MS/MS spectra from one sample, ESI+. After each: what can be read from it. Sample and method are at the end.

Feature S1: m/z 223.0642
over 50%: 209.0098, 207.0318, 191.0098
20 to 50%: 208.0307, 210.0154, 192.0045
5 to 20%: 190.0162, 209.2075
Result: Reads as siloxane background ion. This scan alone may not settle the call. Estimated probability 0.93. Elutes at 298 s.

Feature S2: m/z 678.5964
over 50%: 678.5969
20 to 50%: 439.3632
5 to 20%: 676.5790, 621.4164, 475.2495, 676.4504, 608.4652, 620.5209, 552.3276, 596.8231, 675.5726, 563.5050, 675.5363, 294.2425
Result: Ion formula probably C40H81NNaO5+. Another ion of the same compound would help confirm this. Elutes at 578 s.

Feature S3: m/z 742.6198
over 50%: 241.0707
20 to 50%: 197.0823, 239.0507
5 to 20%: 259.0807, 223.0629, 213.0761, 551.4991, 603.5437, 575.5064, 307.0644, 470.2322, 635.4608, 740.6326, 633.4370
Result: Ion formula probably C43H84NO8+. Estimated probability 0.81. Elutes at 598 s.
Assigned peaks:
259.0807: C11H15O7+
241.0707: C11H13O6+
213.0761: C10H13O5+

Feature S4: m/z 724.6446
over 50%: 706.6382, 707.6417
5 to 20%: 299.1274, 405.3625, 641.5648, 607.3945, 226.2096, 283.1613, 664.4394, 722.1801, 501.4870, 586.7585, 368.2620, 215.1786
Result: Ion formula probably C44H86NO6+. Elutes at 623 s.

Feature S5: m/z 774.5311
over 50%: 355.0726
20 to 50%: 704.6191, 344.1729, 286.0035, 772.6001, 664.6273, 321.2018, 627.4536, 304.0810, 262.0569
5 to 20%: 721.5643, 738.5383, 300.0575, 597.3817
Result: Ion formula probably C41H77NO10P+. This scan alone may not settle the call. Elutes at 634 s.

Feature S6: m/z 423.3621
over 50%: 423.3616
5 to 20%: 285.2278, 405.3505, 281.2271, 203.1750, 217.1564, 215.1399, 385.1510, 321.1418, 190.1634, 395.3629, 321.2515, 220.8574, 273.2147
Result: Ion formula probably C30H47O+. Elutes at 648 s.

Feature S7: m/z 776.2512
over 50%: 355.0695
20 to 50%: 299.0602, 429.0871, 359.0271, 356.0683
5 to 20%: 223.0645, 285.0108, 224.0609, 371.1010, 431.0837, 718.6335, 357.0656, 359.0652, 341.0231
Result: Reads as siloxane background ion. Estimated probability 0.95. Elutes at 687 s.

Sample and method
Acquired on: maXis
Run type: blank
Method: C18 reversed phase, ESI, maXis Q-TOF
Study: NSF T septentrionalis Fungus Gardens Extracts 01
